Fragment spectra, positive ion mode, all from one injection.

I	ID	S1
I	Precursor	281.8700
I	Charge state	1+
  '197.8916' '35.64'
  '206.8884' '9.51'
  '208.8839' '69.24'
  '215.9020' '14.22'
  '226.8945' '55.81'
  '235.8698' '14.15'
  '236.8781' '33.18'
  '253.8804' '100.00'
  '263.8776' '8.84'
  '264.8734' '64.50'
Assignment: Reads as inorganic or metal-containing ion. Retention 12.5 min.

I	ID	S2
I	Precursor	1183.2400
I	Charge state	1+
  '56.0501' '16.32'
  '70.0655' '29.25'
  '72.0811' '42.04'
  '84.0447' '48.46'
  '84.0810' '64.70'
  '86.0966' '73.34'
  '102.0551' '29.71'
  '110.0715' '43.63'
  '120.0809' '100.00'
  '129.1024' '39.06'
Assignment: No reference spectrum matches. Formula: undetermined. Low-mass fragments fit 129.1024 C6H13N2O+, 120.0809 C8H10N+, 110.0715 C5H8N3+, 102.0551 C4H8NO2+, 86.0966 C5H12N+, 84.0810 C5H10N+, 84.0447 C4H6NO+, 72.0811 C4H10N+. Retention 5.5 min.

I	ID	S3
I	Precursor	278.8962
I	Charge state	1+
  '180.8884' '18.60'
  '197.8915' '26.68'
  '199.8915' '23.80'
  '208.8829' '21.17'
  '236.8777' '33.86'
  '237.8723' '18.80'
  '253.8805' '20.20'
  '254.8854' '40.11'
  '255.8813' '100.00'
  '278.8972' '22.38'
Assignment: Reads as inorganic or metal-containing ion. Retention 12.1 min.

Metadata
Organism or sample type: Mus musculus
MS platform: Q Exactive
Preparation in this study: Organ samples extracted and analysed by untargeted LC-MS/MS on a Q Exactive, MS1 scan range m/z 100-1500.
Sex: female
Study: ABX 3D Mouse Plates 22-28
Accession: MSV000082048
